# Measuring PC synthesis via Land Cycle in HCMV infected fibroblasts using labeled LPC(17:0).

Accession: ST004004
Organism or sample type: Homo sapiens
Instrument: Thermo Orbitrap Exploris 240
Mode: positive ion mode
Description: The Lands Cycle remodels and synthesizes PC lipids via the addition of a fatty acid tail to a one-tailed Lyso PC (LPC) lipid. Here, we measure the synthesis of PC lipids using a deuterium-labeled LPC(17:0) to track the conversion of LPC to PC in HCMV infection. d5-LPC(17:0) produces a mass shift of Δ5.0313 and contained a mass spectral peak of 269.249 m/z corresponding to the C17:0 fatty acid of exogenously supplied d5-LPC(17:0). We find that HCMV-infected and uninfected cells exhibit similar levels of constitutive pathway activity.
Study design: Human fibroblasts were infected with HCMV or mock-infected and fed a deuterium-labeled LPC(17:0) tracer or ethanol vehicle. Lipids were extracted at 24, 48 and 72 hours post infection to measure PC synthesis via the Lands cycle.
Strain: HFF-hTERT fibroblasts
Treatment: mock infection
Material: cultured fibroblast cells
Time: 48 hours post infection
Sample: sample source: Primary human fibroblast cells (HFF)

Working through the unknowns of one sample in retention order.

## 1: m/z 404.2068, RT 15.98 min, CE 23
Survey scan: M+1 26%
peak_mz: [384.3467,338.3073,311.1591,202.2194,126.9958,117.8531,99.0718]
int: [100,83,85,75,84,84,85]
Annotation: Tentative composition C22H30NO6+. This scan alone may not settle the call. Some main peaks are unassigned, so the spectrum may be mixed.

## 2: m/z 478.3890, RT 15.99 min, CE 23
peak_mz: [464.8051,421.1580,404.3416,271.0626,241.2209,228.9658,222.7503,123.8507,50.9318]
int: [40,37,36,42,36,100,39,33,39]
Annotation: Tentative composition C29H52NO4+. This scan alone may not settle the call. Some main peaks are unassigned, so the spectrum may be mixed. The spectrum may be mixed.

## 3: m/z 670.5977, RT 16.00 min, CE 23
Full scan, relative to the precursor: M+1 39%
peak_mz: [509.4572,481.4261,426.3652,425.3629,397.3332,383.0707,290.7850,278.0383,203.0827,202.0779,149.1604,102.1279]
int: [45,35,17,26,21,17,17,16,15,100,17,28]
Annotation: Ion formula C40H80NO6+; adduct and structure open.

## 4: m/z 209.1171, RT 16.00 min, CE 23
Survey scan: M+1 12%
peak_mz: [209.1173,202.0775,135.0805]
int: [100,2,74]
label: ["precursor",null,"C9H11O+ loss of C3H6O2"]
Annotation: Likely formula C12H16O3 ([M+H]+, ion C12H17O3+). Estimated probability 0.80.

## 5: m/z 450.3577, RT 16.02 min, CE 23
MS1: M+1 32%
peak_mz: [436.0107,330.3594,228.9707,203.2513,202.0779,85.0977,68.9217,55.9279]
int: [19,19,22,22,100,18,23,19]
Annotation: Tentative composition C27H48NO4+. Some main peaks are unassigned, so the spectrum may be mixed.

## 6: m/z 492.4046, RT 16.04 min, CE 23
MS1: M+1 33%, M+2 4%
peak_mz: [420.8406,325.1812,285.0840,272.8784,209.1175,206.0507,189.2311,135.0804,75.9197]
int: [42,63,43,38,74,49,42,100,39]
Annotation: Tentative composition C30H54NO4+. Some main peaks are unassigned, so the spectrum may be mixed.

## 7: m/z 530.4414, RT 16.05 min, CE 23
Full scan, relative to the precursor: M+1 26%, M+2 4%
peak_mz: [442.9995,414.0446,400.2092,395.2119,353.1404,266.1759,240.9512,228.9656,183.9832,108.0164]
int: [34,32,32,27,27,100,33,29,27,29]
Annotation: Tentative composition C30H60NO6+. This scan alone may not settle the call. Some main peaks are unassigned, so the spectrum may be mixed.

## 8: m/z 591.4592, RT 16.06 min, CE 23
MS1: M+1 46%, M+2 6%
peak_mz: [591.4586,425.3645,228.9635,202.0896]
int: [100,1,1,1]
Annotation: Ion formula C34H64NaO6+; adduct and structure open. Another ion of the same compound would help confirm this.

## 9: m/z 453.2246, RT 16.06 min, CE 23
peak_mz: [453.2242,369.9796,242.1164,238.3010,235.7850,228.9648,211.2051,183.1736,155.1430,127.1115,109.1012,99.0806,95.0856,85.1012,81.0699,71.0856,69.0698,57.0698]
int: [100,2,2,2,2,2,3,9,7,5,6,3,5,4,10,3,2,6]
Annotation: Unassigned. The spectrum may be mixed.

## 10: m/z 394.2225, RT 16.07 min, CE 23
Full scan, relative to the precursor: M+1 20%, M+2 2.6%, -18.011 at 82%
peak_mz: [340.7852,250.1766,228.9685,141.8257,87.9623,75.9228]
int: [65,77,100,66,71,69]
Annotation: Tentative composition C21H32NO6+. This scan alone may not settle the call.

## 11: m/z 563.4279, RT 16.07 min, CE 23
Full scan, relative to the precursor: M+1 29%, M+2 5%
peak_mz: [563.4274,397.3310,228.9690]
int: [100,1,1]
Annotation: Tentative composition C32H60NaO6+.

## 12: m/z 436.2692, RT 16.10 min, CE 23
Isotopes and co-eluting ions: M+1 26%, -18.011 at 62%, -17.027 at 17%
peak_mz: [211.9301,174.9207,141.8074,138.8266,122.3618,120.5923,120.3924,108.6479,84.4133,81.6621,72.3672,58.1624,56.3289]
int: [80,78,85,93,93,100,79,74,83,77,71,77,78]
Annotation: Tentative composition C24H38NO6+. Some main peaks are unassigned, so the spectrum may be mixed.

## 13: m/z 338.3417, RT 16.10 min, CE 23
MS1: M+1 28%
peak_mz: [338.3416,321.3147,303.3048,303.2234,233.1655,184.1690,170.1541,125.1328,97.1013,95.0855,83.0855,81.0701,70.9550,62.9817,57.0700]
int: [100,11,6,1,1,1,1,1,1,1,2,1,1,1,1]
label: ["precursor","C22H41O+ loss of NH3","C22H39+ loss of H2O + NH3",null,null,"C11H22NO+","C10H20NO+","C9H17+","C7H13+","C7H11+","C6H11+","C6H9+",null,null,"C4H9+"]
Annotation: Tentatively the lipid FA 22:1 amide (C22H43NO, [M+H]+). Estimated probability 0.67.

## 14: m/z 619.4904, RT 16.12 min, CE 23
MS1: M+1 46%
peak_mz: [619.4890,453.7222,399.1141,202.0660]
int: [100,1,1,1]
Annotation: Ion formula C36H68NaO6+; adduct and structure open. Another ion of the same compound would help confirm this.

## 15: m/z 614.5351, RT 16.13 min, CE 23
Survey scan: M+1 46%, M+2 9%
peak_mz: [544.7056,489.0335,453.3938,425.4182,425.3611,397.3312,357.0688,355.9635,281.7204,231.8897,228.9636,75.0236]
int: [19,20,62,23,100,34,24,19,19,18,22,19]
label: [null,null,"C28H53O4+",null,"C26H49O4+","C24H45O4+",null,null,null,null,null,null]
Annotation: Tentative composition C36H72NO6+.

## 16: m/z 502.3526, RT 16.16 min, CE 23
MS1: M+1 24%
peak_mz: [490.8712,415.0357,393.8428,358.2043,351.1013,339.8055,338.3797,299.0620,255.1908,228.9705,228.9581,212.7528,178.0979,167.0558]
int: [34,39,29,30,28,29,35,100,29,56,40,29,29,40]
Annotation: Reads as siloxane background ion. This scan alone may not settle the call. Estimated probability 0.93.

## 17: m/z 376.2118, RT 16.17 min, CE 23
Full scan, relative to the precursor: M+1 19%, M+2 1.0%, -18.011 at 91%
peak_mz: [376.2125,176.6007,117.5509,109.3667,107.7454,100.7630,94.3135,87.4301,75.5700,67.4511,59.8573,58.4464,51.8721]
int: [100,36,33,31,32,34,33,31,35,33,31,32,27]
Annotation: Tentative composition C21H30NO5+. This scan alone may not settle the call. Some main peaks are unassigned, so the spectrum may be mixed.

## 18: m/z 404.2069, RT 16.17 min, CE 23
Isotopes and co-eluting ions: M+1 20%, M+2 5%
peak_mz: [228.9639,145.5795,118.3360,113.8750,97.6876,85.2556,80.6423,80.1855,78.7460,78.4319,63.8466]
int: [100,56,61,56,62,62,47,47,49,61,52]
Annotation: Tentative composition C22H30NO6+. This scan alone may not settle the call. Some main peaks are unassigned, so the spectrum may be mixed.

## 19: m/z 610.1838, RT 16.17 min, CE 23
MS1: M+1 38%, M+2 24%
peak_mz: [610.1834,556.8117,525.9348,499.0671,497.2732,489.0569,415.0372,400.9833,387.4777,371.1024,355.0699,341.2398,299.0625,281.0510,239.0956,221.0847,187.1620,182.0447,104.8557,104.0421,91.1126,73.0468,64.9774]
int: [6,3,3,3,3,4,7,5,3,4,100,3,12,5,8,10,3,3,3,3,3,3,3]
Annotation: Reads as siloxane background ion. Estimated probability 0.95.
